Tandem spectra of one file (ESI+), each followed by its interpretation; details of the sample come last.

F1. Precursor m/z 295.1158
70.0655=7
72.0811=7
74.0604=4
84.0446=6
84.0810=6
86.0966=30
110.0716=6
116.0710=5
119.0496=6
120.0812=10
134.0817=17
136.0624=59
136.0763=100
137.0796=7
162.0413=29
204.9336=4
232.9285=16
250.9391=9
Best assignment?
Ranked ion formulas (unconfirmed): C11H15N6O4+ (87% of fragment height). By mass alone: 162.0413 C6H4N5O+, 136.0763 C8H10NO+, 136.0624 C5H6N5+, 134.0817 C5H12NO3+, 120.0812 C8H10N+, 116.0710 C5H10NO2+, 110.0716 C5H8N3+, 86.0966 C5H12N+, 84.0810 C5H10N+, 84.0446 C4H6NO+, 72.0811 C4H10N+, 70.0655 C4H8N+. RT = 1.7 min

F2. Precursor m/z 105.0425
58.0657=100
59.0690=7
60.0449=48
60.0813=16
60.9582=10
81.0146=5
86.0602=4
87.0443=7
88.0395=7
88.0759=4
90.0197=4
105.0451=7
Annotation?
The ion is C4H6N2Na+. Another ion of the same compound would help confirm this. Much of the strong signal is not assigned to this ion. RT = 1.8 min

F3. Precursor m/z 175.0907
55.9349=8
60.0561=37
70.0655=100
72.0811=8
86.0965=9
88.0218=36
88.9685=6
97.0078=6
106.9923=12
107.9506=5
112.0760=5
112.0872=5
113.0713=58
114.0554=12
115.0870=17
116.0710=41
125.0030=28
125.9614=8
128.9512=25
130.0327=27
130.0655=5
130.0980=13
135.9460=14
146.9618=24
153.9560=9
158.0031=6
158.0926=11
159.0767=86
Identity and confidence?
Precursor loses C2H7N to 130.0327. By mass alone: 115.0870 C5H11N2O+, 113.0713 C5H9N2O+, 112.0872 C5H10N3+, 112.0760 C6H10NO+, 86.0965 C5H12N+, 72.0811 C4H10N+, 70.0655 C4H8N+. RT = 1.9 min

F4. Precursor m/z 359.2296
72.0812=8 C4H10N+
86.0967=100 C5H12N+
87.1000=5
118.0867=5 C5H12NO2+
131.1185=20 C6H15N2O+
183.1136=9 C9H15N2O2+
225.1239=9 C11H17N2O3+
228.1347=14 C10H18N3O3+
229.1188=10 C10H17N2O4+
242.1504=21 C11H20N3O3+
246.1454=5 C10H20N3O4+
Best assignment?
[M+H]+ of C16H30N4O5; a weak lead is Ile-Gln-Val, CCC(C)C(N)C(=O)NC(CCC(N)=O)C(=O)NC(C(=O)O)C(C)C or something close to it. Likely class: Carboxylic acids and derivatives. RT = 1.8 min.
Candidates for C16H30N4O5 [M+H]+, with the chance of each: Ile-Gln-Val, CCC(C)C(N)C(=O)NC(CCC(N)=O)C(=O)NC(C(=O)O)C(C)C 38%; Leu-Gln-Val, CC(C)CC(N)C(=O)NC(CCC(N)=O)C(=O)NC(C(=O)O)C(C)C 11%; other 51%

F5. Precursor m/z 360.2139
55.0548=4 C4H7+
70.0655=14 C4H8N+
72.0811=100 C4H10N+
73.0845=4
84.0446=7 C4H6NO+
86.0966=74 C5H12N+
102.0552=21 C4H8NO2+
120.0812=4 C8H10N+
132.1025=9 C6H14NO2+
183.1134=11 C9H15N2O2+
185.1654=5 C10H21N2O+
197.1294=14 C10H17N2O2+
201.1242=45 C9H17N2O3+
215.1394=21 C10H19N2O3+
229.1187=40 C10H17N2O4+
230.1226=4
243.1343=31 C11H19N2O4+
244.1376=4
Which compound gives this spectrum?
Ion C16H30N3O6+, likely [M+H]+ of C16H29N3O6; structure open. RT = 2.0 min.
Candidates for C16H29N3O6 [M+H]+, with the chance of each: Val-Glu-Ile, CCC(C)C(NC(=O)C(CCC(=O)O)NC(=O)C(N)C(C)C)C(=O)O 7%; Glu-Val-Ile, CCC(C)C(NC(=O)C(NC(=O)C(N)CCC(=O)O)C(C)C)C(=O)O 3%; other 90%

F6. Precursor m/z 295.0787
58.9955=12 C2H3S+
70.0655=5 C4H8N+
72.0812=7 C4H10N+
84.0446=4 C4H6NO+
84.0811=8 C5H10N+
84.9600=4
86.0061=4 C3H4NS+
86.0966=21 C5H12N+
86.9900=11 C3H3OS+
108.0116=32 C2H6NO2S+
110.0716=4
120.0812=9 C8H10N+
123.1174=3 C9H15+
126.0225=45 C2H8NO3S+
129.1028=6 C6H13N2O+
130.0868=3 C6H12NO2+
136.0764=5 C8H10NO+
139.0510=6 C6H7N2O2+
142.0690=20 C7H12NS+
147.1131=4 C6H15N2O2+
193.9950=8 C5H8NO3S2+
204.9339=4
212.0052=67 C5H10NO4S2+
213.0086=5
214.9185=4
232.9284=22
250.9390=11
295.0785=100 precursor
Which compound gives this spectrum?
Ion C10H19N2O4S2+, likely [M+H]+ of C10H18N2O4S2; structure open. This scan alone may not settle the call. RT = 2.0 min.
Candidates for C10H18N2O4S2 [M+H]+, with the chance of each: CCC(C)C1=NC(C(=O)NCCS(=O)(=O)O)CS1 34%; other 66%

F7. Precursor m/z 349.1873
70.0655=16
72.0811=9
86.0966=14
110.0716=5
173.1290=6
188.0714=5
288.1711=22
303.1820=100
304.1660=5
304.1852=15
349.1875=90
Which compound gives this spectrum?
Ranked ion formulas (unconfirmed): C17H25N4O4+ (90% of fragment height). Top candidate: [M+H]+ of C17H24N4O4. If C17H25N4O4+: fragments: 304.1660 C16H22N3O3+, 303.1820 C16H23N4O2+, 288.1711 C16H22N3O2+, 188.0714 C11H10NO2+, 173.1290 C8H17N2O2+, 110.0716 C5H8N3+, 86.0966 C5H12N+, 72.0811 C4H10N+, 70.0655 C4H8N+. Precursor loses CH2O2 to 303.1820. RT = 1.8 min

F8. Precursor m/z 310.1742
70.0656=5 C4H8N+
72.0811=5 C4H10N+
84.0810=3 C5H10N+
86.0966=7 C5H12N+
98.0215=3 C2H5NNaO2+
110.0717=4 C5H8N3+
120.0813=3 C8H10N+
121.0289=5 C7H5O2+
136.0764=3 C8H10NO+
154.0843=11 C6H13NNaO2+
167.0343=4 C8H7O4+
197.0455=3
197.0906=62 C7H14N2NaO3+
198.0941=5
211.1061=10 C8H16N2NaO3+
274.0924=4
310.1743=100 precursor
What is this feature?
Ion C13H25N3NaO4+, likely [M+Na]+ of C13H25N3O4; structure open. RT = 1.8 min.
Candidates for C13H25N3O4 [M+Na]+, with the chance of each: Ile-Gly-Val, CCC(C)C(N)C(=O)NCC(=O)NC(C(=O)O)C(C)C 12%; other 88%

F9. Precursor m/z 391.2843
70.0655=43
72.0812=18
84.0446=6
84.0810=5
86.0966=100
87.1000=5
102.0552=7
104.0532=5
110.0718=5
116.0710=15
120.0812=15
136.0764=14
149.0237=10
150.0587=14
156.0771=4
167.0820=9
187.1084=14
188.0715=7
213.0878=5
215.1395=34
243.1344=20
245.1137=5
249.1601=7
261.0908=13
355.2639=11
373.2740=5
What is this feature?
Precursor loses 2 H2O to 355.2639. By mass alone: 167.0820 C8H11N2O2+, 136.0764 C8H10NO+, 120.0812 C8H10N+, 116.0710 C5H10NO2+, 110.0718 C5H8N3+, 102.0552 C4H8NO2+, 86.0966 C5H12N+, 84.0810 C5H10N+, 84.0446 C4H6NO+, 72.0812 C4H10N+, 70.0655 C4H8N+. RT = 1.9 min

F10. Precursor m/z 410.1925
70.0656=27 C4H8N+
72.0812=13 C4H10N+
84.0811=4 C5H10N+
86.0967=100 C5H12N+
87.1000=4
110.0717=10 C5H8N3+
120.0813=10 C8H10N+
129.1028=7 C6H13N2O+
136.0764=23 C8H10NO+
165.0550=7 C9H9O3+
182.0820=15 C9H12NO3+
183.1137=10 C9H15N2O2+
199.0703=6
201.1244=20 C9H17N2O3+
215.1394=5 C10H19N2O3+
229.1189=15 C10H17N2O4+
297.1087=9 C13H17N2O6+
298.1380=11
357.2802=7
Annotation?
[M+H]+ of C19H27N3O7; a weak lead is Ile-Asp-Tyr, CCC(C)C(N)C(=O)NC(CC(=O)O)C(=O)NC(Cc1ccc(O)cc1)C(=O)O or something close to it. Likely class: Polypeptides. RT = 1.8 min.
Candidates for C19H27N3O7 [M+H]+, with the chance of each: Ile-Asp-Tyr, CCC(C)C(N)C(=O)NC(CC(=O)O)C(=O)NC(Cc1ccc(O)cc1)C(=O)O 37%; Leu-Asp-Tyr, CC(C)CC(N)C(=O)NC(CC(=O)O)C(=O)NC(Cc1ccc(O)cc1)C(=O)O 8%; other 55%

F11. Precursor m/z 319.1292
70.0655=34 C4H8N+
72.0811=43 C4H10N+
84.0810=14 C5H10N+
86.0966=64 C5H12N+
87.0555=18 C3H7N2O+
110.0716=20
120.0812=19 C8H10N+
158.0602=23 C10H8NO+
159.1130=94
173.1289=60
184.0764=16 C12H10NO+
187.1084=21 C8H15N2O3+
196.0766=49 C13H10NO+
210.0920=25 C14H12NO+
220.0760=36 C15H10NO+
222.0918=51 C15H12NO+
238.0866=100 C15H12NO2+
240.1019=15 C15H14NO2+
256.0971=17 C15H14NO3+
258.1129=75 C15H16NO3+
259.1064=26
266.0815=35 C16H12NO3+
277.1299=23
284.0920=23 C16H14NO4+
301.1187=23 C16H17N2O4+
302.1038=17 C16H16NO5+
302.1238=15
319.1297=18 precursor
Best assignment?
The ion is C16H19N2O5+. This scan alone may not settle the call. RT = 1.7 min

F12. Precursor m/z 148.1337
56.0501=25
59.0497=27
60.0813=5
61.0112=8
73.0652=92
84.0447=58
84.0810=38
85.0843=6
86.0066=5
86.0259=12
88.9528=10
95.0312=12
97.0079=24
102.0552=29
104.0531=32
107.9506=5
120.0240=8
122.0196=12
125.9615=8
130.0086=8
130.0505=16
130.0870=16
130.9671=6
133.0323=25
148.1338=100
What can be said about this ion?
Best ion formula, uncertain: C7H18NO2+. The call may need more than this one scan. RT = 1.8 min

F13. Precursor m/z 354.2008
70.0655=11 C4H8N+
72.0811=11 C4H10N+
81.0701=5 C6H9+
84.0810=8 C5H10N+
86.0966=22 C5H12N+
99.0806=4 C6H11O+
110.0717=9 C5H8N3+
116.0710=4 C5H10NO2+
119.0860=4 C9H11+
120.0813=17 C8H10N+
124.0762=5 C7H10NO+
126.0225=4
129.1027=6 C6H13N2O+
136.0763=7 C8H10NO+
142.0480=15 C4H9NNaO3+
145.1017=4 C11H13+
152.0321=10 C5H7NNaO3+
154.0841=4 C6H13NNaO2+
159.1170=7 C12H15+
197.0904=5 C7H14N2NaO3+
213.1643=4
223.1057=8 C9H16N2NaO3+
231.1387=4
241.1162=55 C9H18N2NaO4+
242.1195=4
253.1372=4
268.2025=4 C14H26N3O2+
354.2005=100 precursor
What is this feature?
Ion C15H29N3NaO5+, likely [M+Na]+ of C15H29N3O5; structure open. Likely class: Polypeptides. RT = 2.0 min.
Candidates for C15H29N3O5 [M+Na]+, with the chance of each: Val-Thr-Ile, CCC(C)C(NC(=O)C(NC(=O)C(N)C(C)C)C(C)O)C(=O)O 11%; Val-Thr-Leu, CC(C)CC(NC(=O)C(NC(=O)C(N)C(C)C)C(C)O)C(=O)O 3%; other 86%

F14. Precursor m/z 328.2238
70.0655=100 C4H8N+
71.0689=4
72.0812=14 C4H10N+
86.0967=28 C5H12N+
116.0710=5 C5H10NO2+
120.0813=28 C8H10N+
169.1340=7 C9H17N2O+
183.1500=18 C10H19N2O+
197.1293=7 C10H17N2O2+
211.1447=11 C11H19N2O2+
215.1395=76 C10H19N2O3+
216.1430=10
229.1551=45 C11H21N2O3+
230.1589=5
328.2236=15 precursor
Identity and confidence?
[M+H]+ of C16H29N3O4; a weak lead is CCC(C)C(NC(=O)C1CCCN1C(=O)C(N)C(C)C)C(=O)O or something close to it. RT = 1.8 min.
Candidates for C16H29N3O4 [M+H]+, with the chance of each: Ile-Pro-Val, CCC(C)C(N)C(=O)N1CCCC1C(=O)NC(C(=O)O)C(C)C 28%; Leu-Pro-Val, CC(C)CC(N)C(=O)N1CCCC1C(=O)NC(C(=O)O)C(C)C 10%; CCC(C)C(NC(=O)C1CCCN1C(=O)C(N)C(C)C)C(=O)O 3%; other 59%

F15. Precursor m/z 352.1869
69.0702=5 C5H9+
70.0655=7 C4H8N+
72.0811=7 C4H10N+
75.0556=5 C2H7N2O+
84.0809=6 C5H10N+
86.0966=100 C5H12N+
87.0999=5
136.0763=22 C8H10NO+
143.1184=44 C7H15N2O+
144.1217=4
165.0549=13 C9H9O3+
171.1131=15 C8H15N2O2+
182.0818=28 C9H12NO3+
193.0981=5 C10H13N2O2+
239.1029=11 C11H15N2O4+
What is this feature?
[M+H]+ of C17H25N3O5; a weak lead is Gly-Ile-Tyr, CCC(C)C(NC(=O)CN)C(=O)NC(Cc1ccc(O)cc1)C(=O)O or something close to it. RT = 1.7 min.
Candidates for C17H25N3O5 [M+H]+, with the chance of each: Gly-Leu-Tyr, CC(C)CC(NC(=O)CN)C(=O)NC(Cc1ccc(O)cc1)C(=O)O 7%; Gly-Ile-Tyr, CCC(C)C(NC(=O)CN)C(=O)NC(Cc1ccc(O)cc1)C(=O)O 6%; Ile-Gly-Tyr, CCC(C)C(N)C(=O)NCC(=O)NC(Cc1ccc(O)cc1)C(=O)O 6%; Leu-Gly-Tyr, CC(C)CC(N)C(=O)NCC(=O)NC(Cc1ccc(O)cc1)C(=O)O 5%; other 76%

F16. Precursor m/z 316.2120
60.0449=4 C2H6NO+
62.0605=5 C2H8NO+
72.0811=14 C4H10N+
81.0701=7 C6H9+
84.0810=5 C5H10N+
86.0966=20 C5H12N+
87.0555=4
102.0916=100 C5H12NO+
103.0949=6
115.0394=4 C5H7O3+
123.1172=21 C9H15+
128.1075=4 C7H14NO+
159.1131=43
173.1289=9
187.1084=10
316.2122=38 precursor
What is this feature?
Ion C16H30NO5+, likely [M+H]+ of C16H29NO5; structure open. This scan alone may not settle the call. RT = 1.8 min.
Candidates for C16H29NO5 [M+H]+, with the chance of each: COC(=O)CCC(=O)OCCN1C(C)(C)CC(O)CC1(C)C 9%; CC1(C)CC(OC(=O)CCCC(=O)O)CC(C)(C)N1CCO (in silico) 3%; other 88%

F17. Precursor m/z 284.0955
55.0548=2 C4H7+
57.0704=3 C4H9+
69.0703=3 C5H9+
70.0655=12 C4H8N+
72.0811=11 C4H10N+
84.0810=4 C5H10N+
85.0650=2 C5H9O+
86.0966=26 C5H12N+
110.0716=5
116.0710=17 C5H10NO2+
120.0813=5 C8H10N+
121.0402=4
127.1122=2 C8H15O+
129.1028=3
138.0530=3
139.0508=37
140.0541=6
143.1184=7
156.0770=4
188.0689=13
192.0850=5 C11H14NS+
220.0794=35 C12H14NOS+
221.0831=4
238.0899=5 C12H16NO2S+
244.1659=2
266.0849=35 C13H16NO3S+
267.0883=5
284.0955=100 precursor
Which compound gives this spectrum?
Best ion formula, uncertain: C13H18NO4S+. RT = 1.8 min

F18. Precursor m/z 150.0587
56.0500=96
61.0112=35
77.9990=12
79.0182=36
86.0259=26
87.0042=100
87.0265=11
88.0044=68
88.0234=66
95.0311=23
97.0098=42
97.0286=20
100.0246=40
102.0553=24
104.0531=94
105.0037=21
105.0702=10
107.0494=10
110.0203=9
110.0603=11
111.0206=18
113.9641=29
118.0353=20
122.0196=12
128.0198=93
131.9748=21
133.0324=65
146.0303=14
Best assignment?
The ion is C5H12NO2S+. Much of the strong signal is not assigned to this ion. RT = 1.9 min

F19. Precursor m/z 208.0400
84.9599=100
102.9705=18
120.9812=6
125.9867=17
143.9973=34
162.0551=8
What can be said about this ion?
Reads as calcium adduct ion (CaC7H10N3O2+). RT = 1.7 min

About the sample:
Species: Mus musculus
MS platform: Q Exactive
This injection: material: feces
Data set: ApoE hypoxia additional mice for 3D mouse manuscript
Tags: bile acids, murine
